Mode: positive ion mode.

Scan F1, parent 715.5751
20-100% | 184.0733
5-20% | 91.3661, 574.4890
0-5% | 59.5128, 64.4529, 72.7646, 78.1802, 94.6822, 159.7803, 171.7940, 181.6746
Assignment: Probably SM 35:2;O2, C40H79N2O6P, as [M+H]+.
Fragment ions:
184.0733 = C5H15NO4P+

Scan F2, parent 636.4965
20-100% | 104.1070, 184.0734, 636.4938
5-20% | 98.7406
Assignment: Ion C34H71NO7P+, likely [M+H]+ of C34H70NO7P; structure open.
Fragment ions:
104.1070 = C5H14NO+
184.0734 = C5H15NO4P+
636.4938 = C34H71NO7P+ precursor

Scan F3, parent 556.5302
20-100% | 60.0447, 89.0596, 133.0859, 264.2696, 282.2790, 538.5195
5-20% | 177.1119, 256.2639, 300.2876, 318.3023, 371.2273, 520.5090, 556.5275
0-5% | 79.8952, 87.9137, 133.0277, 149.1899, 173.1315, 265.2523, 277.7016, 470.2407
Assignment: Probably Cer 34:0;O3, C34H69NO4, as [M+H]+.
Fragment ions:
60.0447 = C2H6NO+
256.2639 = C16H34NO+
264.2696 = C18H34N+
282.2790 = C18H36NO+
520.5090 = C34H66NO2+ loss of 2 H2O
538.5195 = C34H68NO3+ loss of H2O
556.5275 = C34H70NO4+ precursor

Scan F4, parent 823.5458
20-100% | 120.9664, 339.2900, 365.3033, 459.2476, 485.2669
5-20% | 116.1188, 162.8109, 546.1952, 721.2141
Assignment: Ion formula probably C44H81NaO10P+.
Fragment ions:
339.2900 = C21H39O3+
365.3033 = C21H42NaO3+
459.2476 = C21H41NaO7P+
485.2669 = C25H42O7P+

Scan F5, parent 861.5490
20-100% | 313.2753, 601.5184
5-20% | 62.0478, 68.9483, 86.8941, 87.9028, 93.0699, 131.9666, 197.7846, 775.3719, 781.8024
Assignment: Ion formula probably C45H82O13P+. This ion alone may not settle the call.
Fragment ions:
93.0699 = C7H9+
313.2753 = C19H37O3+
601.5184 = C39H69O4+

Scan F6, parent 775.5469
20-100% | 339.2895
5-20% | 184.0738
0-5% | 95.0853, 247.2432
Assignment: Ion C42H80O10P+, likely [M+H]+ of C42H79O10P; structure open.
Fragment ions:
339.2895 = C21H39O3+

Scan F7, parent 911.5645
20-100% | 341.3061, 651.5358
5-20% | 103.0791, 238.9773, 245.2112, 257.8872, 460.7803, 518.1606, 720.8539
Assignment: Probably PI 40:6, C49H83O13P, as [M+H]+.
Fragment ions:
245.2112 = C14H29O3+
341.3061 = C21H41O3+
651.5358 = C43H71O4+

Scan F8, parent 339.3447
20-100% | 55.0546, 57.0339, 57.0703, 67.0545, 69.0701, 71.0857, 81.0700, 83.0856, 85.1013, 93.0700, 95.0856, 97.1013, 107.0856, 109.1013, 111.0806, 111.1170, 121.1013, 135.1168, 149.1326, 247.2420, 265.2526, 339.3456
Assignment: Ion formula probably C22H44NO+. The selected precursor is its M+1 isotope peak.

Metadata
Species: Homo sapiens
MS platform: Thermo Q Exactive Orbitrap
Preparation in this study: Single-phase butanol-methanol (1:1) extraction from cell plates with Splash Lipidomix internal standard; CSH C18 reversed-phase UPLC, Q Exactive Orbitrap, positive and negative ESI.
Sample: material: LNCaP AI cells; extract: butanol-methanol (1:1); method: positive polarity, reversed-phase C18; strain: LNCaP AI; chromatography: Reversed phase; Acquity CSH C18 (100 x 2.1mm, 1.7um)
Data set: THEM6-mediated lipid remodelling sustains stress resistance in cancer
